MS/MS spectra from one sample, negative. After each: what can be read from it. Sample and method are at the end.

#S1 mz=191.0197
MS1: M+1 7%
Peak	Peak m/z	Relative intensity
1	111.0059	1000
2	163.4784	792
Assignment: Tentative composition C6H7O7-. This scan alone may not settle the call. Much of the strong signal is not assigned to this ion. Elutes at 136 s. CE 20.

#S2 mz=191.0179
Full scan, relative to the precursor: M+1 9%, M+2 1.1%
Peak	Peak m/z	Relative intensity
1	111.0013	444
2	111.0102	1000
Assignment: C6H7O7-; most likely C6H8O7 as [M-H]-. No structure assigned. This scan alone may not settle the call. Confidence 0.72. Elutes at 105 s. CE 20.
Fragment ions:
  111.0102: C5H3O3- (CH4O4 lost)
Structure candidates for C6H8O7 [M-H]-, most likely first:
  0.36 Citric acid, O=C(O)CC(O)(CC(=O)O)C(=O)O
  0.06 Glucaro-1,4-lactone, O=C1OC(C(O)C(=O)O)C(O)C1O
  0.03 2-[(3R)-3,5,5-trihydroxy-2-oxooxolan-3-yl]acetic acid, O=C(O)CC1(O)CC(O)(O)OC1=O
  0.55 other

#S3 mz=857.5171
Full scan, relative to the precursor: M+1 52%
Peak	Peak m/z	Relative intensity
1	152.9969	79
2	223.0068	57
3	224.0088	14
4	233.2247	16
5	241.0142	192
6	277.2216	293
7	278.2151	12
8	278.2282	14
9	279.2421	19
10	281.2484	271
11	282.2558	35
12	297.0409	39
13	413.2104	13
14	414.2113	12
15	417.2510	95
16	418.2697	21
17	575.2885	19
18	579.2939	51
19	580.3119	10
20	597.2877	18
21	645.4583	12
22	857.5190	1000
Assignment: The ion is C45H78O13P-. Class: Glycerophospholipids. Confidence 0.99. Elutes at 215 s. CE 20.
Fragment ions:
  152.9969: C3H6O5P-
  223.0068: C6H7O9-
  233.2247: C17H29-
  281.2484: C18H33O2-
  297.0409: C16H9O6-
  575.2885: C24H48O13P-
  579.2939: C27H48O11P-
  857.5190: C45H78O13P- (precursor)

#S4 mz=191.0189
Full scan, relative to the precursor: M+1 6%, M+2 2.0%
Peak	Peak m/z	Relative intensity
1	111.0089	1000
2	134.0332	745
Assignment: C6H7O7-; most likely C6H8O7 as [M-H]-. No structure assigned. This scan alone may not settle the call. Confidence 0.72. Elutes at 20 s. CE 20.
Fragment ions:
  111.0089: C5H3O3- (CH4O4 lost)
Structure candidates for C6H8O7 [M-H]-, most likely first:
  0.26 Citric acid, O=C(O)CC(O)(CC(=O)O)C(=O)O
  0.07 Glucaro-1,4-lactone, O=C1OC(C(O)C(=O)O)C(O)C1O
  0.04 4,5-dehydro-glucuronic acid, O=C(O)C1=C(O)C(O)C(O)C(O)O1
  0.63 other

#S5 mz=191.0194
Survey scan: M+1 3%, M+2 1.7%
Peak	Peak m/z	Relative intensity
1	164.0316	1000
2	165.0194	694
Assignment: The ion is C6H7O7-. This scan alone may not settle the call. Much of the strong signal is not assigned to this ion. Elutes at 90 s. CE 20.

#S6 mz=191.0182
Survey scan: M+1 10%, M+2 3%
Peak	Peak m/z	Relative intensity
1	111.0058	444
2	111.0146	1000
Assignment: Tentative composition C6H7O7-. This scan alone may not settle the call. Much of the strong signal is not assigned to this ion. Elutes at 66 s. CE 20.

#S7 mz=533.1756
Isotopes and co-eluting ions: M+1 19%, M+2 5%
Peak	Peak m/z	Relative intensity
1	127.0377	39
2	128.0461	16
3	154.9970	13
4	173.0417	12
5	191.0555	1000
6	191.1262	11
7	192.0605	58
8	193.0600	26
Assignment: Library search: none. Tentative formulas, best first: C17H33N4O13S-, score 0.11. Elutes at 14 s. CE 20.

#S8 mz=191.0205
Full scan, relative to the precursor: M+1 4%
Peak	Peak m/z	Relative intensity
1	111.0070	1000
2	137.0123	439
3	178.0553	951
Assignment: Tentative composition C6H7O7-. Much of the strong signal is not assigned to this ion. Elutes at 48 s. CE 20.

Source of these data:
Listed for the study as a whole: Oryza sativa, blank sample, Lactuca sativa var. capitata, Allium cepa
Mass spectrometer: Waters Xevo G2 Q-Tof
Run details: tissue: fruit storage parenchyma(fruit flesh); organism: Actinidia deliciosa
Study: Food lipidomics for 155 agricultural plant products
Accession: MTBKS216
